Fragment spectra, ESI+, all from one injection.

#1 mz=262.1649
strong (>30%): 181.086 [C10H13O3+] 209.081
medium (5-30%): 90.977 97.065 [C6H9O+] 107.086 [C8H11+] 109.102 [C8H13+] 111.044 [C6H7O2+] 113.060 [C6H9O2+] 121.065 [C8H9O+] 121.101 [C9H13+] 123.081 [C8H11O+] 125.096 [C8H13O+] 134.082 135.080 [C9H11O+] 137.096 [C9H13O+] 153.091 [C9H13O2+] 163.076 [C10H11O2+] 167.106 [C10H15O2+] 181.122 [C11H17O2+] 191.107 [C12H15O2+] 199.097 [C10H15O4+] 209.117 [C12H17O3+] 227.092 227.127
weak (<5%): 79.055 81.071 [C6H9+] 93.070 109.065 [C7H9O+] 127.076 [C7H11O2+] 149.097 [C10H13O+] 155.108 163.112 [C11H15O+] 167.071 [C9H11O3+] 213.113 [C11H17O4+] 230.155 245.102
ID: Ion C12H24NO5+, likely [M+NH4]+ of C12H20O5; structure open. RT = 270 s

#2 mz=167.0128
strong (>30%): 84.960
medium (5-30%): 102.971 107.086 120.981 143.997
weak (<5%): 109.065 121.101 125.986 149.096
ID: Reads as inorganic or metal-containing ion. RT = 266 s

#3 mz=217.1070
strong (>30%): 109.102 [C8H13+] 155.107 [C9H15O2+] 172.133 173.117 [C9H17O3+]
medium (5-30%): 79.055 [C6H7+] 81.071 [C6H9+] 83.086 [C6H11+] 95.086 [C7H11+] 97.102 [C7H13+] 107.086 [C8H11+] 111.044 [C6H7O2+] 119.086 [C9H11+] 125.096 [C8H13O+] 129.055 [C6H9O3+] 137.096 [C9H13O+] 155.071 [C8H11O3+] 173.081 [C8H13O4+] 217.106 [precursor]
weak (<5%): 83.050 [C5H7O+] 85.065 91.055 93.071 97.065 99.045 [C5H7O2+] 101.060 [C5H9O2+] 111.081 [C7H11O+] 121.065 121.101 125.060 [C7H9O2+] 139.076 145.050 153.091 157.087 199.096
ID: Ion C10H17O5+, likely [M+H]+ of C10H16O5; structure open. RT = 253 s.
Structure candidates for C10H16O5 [M+H]+, most likely first: 0.12 6-[(E)-4-hydroxybut-2-enoxy]-6-oxohexanoic acid, O=C(O)CCCCC(=O)OCC=CCO | 0.88 none of these

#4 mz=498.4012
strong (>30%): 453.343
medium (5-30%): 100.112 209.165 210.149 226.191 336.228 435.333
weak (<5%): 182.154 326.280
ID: Precursor loses C2H7N to 453.343. Small ions: 100.112 C6H14N+. No confident formula. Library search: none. RT = 281 s

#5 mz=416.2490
strong (>30%): 89.060 [C4H9O2+] 117.055 [C5H9O3+] 133.086 [C6H13O3+]
medium (5-30%): 87.045 [C4H7O2+] 103.076 [C5H11O2+] 131.070 [C6H11O3+] 147.102 [C7H15O3+] 177.112 [C8H17O4+] 283.175 [C12H27O7+] 341.217 [C15H33O8+] 358.120 399.261
weak (<5%): 101.060 103.040 111.044 113.060 117.091 [C6H13O2+] 129.054 161.081 [C7H13O4+] 172.200 221.139 296.721 330.125 357.114 399.215
ID: Ion C17H38NO10+, likely [M+NH4]+ of C17H34O10; structure open. RT = 262 s.
Structure candidates for C17H34O10 [M+NH4]+, most likely first: 0.23 COC(=O)COCCOCCOCCOCCOCCOCCOCCO | 0.20 O=C(O)CCOCCOCCOCCOCCOCCOCCOCCO | 0.57 none of these

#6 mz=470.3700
strong (>30%): 453.343 [C24H45N4O4+]
medium (5-30%): 100.113 [C6H14N+] 209.165 [C12H21N2O+] 210.149 [C12H20NO2+] 226.191 [C12H24N3O+] 336.228 435.333 [C24H43N4O3+]
weak (<5%): 182.154 [C11H20NO+] 326.281
ID: Tentatively O=C1CCCCC(=O)NCCCCCCNC(=O)CCCCC(=O)NCCCCCCN1 (C24H44N4O4, [M+NH4]+). Class: Lactams. RT = 284 s.
Structure candidates for C24H44N4O4 [M+NH4]+, most likely first: 0.68 O=C1CCCCC(=O)NCCCCCCNC(=O)CCCCC(=O)NCCCCCCN1 | 0.32 none of these

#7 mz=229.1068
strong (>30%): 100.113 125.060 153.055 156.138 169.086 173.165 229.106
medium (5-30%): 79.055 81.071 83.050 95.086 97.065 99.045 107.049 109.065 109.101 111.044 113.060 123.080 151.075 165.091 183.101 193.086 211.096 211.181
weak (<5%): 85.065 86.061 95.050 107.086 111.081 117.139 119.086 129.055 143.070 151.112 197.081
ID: The ion is C11H17O5+. RT = 254 s

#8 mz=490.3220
strong (>30%): 89.060 [C4H9O2+] 103.076 [C5H11O2+] 133.086 [C6H13O3+] 147.102 [C7H15O3+]
medium (5-30%): 87.045 [C4H7O2+] 113.060 [C6H9O2+] 177.112 [C8H17O4+] 243.123 [C12H19O5+] 423.141 473.296 [C21H45O11+]
weak (<5%): 117.091 131.071 147.021 167.071 168.971 175.096 221.138 249.017 283.175 289.047 344.772 365.099 429.272 490.322 [precursor]
ID: [M+NH4]+ of C21H44O11, probably COCCOCCOCCOCCOCCOCCOCCOCCOCCOCCO. Class: Organooxygen compounds. RT = 280 s.
Structure candidates for C21H44O11 [M+NH4]+, most likely first: 0.75 COCCOCCOCCOCCOCCOCCOCCOCCOCCOCCO | 0.25 none of these

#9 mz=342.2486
strong (>30%): 89.060 [C4H9O2+] 117.091 [C6H13O2+] 133.086 [C6H13O3+] 151.097 [C6H15O4+] 325.222 [C15H33O7+]
medium (5-30%): 75.045 [C3H7O2+] 86.097 87.045 [C4H7O2+] 99.081 [C6H11O+] 103.040 [C4H7O3+] 103.076 [C5H11O2+] 115.076 [C6H11O2+] 131.070 [C6H11O3+] 147.102 [C7H15O3+] 175.133 [C9H19O3+] 191.128 209.138 [C9H21O5+] 267.180
weak (<5%): 101.060 [C5H9O2+] 107.071 132.103 161.118 175.097 183.114 183.149 249.171 261.113 301.061 307.118 314.710 325.130
ID: Ion C15H36NO7+, likely [M+NH4]+ of C15H32O7; structure open. Class: Organooxygen compounds. RT = 269 s

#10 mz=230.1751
strong (>30%): 112.112 [C7H14N+] 130.123 [C7H16NO+] 174.113 [C8H16NO3+] 230.175 [precursor]
weak (<5%): 84.081 95.086 177.091 213.112
ID: [M+H]+ of C12H23NO3, probably Icaridin, CCC(C)OC(=O)N1CCCCC1CCO. Class: Piperidines. RT = 275 s.
Structure candidates for C12H23NO3 [M+H]+, most likely first: 0.81 Icaridin, CCC(C)OC(=O)N1CCCCC1CCO | 0.19 none of these

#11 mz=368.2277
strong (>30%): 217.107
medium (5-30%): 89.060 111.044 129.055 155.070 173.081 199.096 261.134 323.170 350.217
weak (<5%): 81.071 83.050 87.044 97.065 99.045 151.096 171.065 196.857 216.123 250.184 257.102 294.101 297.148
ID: The ion is C16H34NO8+. Some main peaks are unassigned, so the spectrum may be mixed. RT = 250 s

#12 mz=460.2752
strong (>30%): 89.060 [C4H9O2+] 117.055 [C5H9O3+] 133.086 [C6H13O3+]
medium (5-30%): 87.045 [C4H7O2+] 161.081 [C7H13O4+] 177.112 [C8H17O4+] 205.107 [C9H17O5+] 415.254 [C18H39O10+] 443.247
weak (<5%): 103.039 [C4H7O3+] 103.076 [C5H11O2+] 131.070 [C6H11O3+] 147.101 221.139 249.133 327.200 371.227
ID: [M+NH4]+ of C19H38O11, probably COC(=O)COCCOCCOCCOCCOCCOCCOCCOCCO. Class: Carboxylic acids and derivatives. RT = 271 s.
Structure candidates for C19H38O11 [M+NH4]+, most likely first: 0.71 COC(=O)COCCOCCOCCOCCOCCOCCOCCOCCO | 0.05 O=C(O)CCOCCOCCOCCOCCOCCOCCOCCOCCO | 0.24 none of these

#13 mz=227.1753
strong (>30%): 109.101 [C8H13+] 123.081 [C8H11O+] 137.133 [C10H17+] 151.112 [C10H15O+] 227.176 [precursor]
medium (5-30%): 81.070 [C6H9+] 85.065 [C5H9O+] 90.977 93.070 [C7H9+] 95.086 [C7H11+] 97.065 [C6H9O+] 99.045 [C5H7O2+] 99.081 [C6H11O+] 100.112 [C6H14N+] 107.086 [C8H11+] 109.065 [C7H9O+] 121.101 [C9H13+] 123.117 [C9H15+] 125.096 [C8H13O+] 127.075 [C7H11O2+] 127.112 [C8H15O+] 131.085 [C10H11+] 133.101 [C10H13+] 135.081 [C9H11O+] 137.096 [C9H13O+] 141.115 149.133 [C11H17+] 167.143 [C11H19O+] 169.122 [C10H17O2+] 173.133 182.154 [C11H20NO+] 191.143 199.180 [C11H23N2O+] 209.154 209.169 213.178
ID: Ion C12H23N2O2+, likely [M+H]+ of C12H22N2O2; structure open. RT = 284 s

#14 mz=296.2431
strong (>30%): 117.091 [C6H13O2+] 251.185 [C12H27O5+]
medium (5-30%): 135.101 [C6H15O3+] 175.133 193.143 [C9H21O4+]
weak (<5%): 89.060 99.045 99.081 115.075 233.174
ID: Tentatively CCOCC(C)OCC(C)OCC(C)OCC(C)O (C14H30O5, [M+NH4]+). Class: Organooxygen compounds. RT = 272 s.
Structure candidates for C14H30O5 [M+NH4]+, most likely first: 0.62 CCOCC(C)OCC(C)OCC(C)OCC(C)O | 0.06 2-[2-[2-(2-ethoxypropoxy)propoxy]propoxy]propan-1-ol, CCOC(C)COC(C)COC(C)COC(C)CO | 0.32 none of these

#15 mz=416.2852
strong (>30%): 89.060 [C4H9O2+] 133.086 [C6H13O3+]
medium (5-30%): 87.045 [C4H7O2+] 103.076 [C5H11O2+] 147.101 [C7H15O3+] 177.112 [C8H17O4+] 239.149 [C10H23O6+] 283.175 [C12H27O7+] 341.217 [C15H33O8+] 358.120 399.260 [C18H39O9+]
weak (<5%): 131.071 191.128 195.123
ID: Ion C18H42NO9+, likely [M+NH4]+ of C18H38O9; structure open. Class: Organooxygen compounds. RT = 267 s.
Structure candidates for C18H38O9 [M+NH4]+, most likely first: 0.23 3,6,9,12,15,18,21,24-octaoxahexacosan-1-ol, CCOCCOCCOCCOCCOCCOCCOCCOCCO | 0.77 none of these

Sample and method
Instrument: Q Exactive
Method: C18 reverse phase, Q Exactive
Run type: blank
Title: DOM samples from Aruba 2019
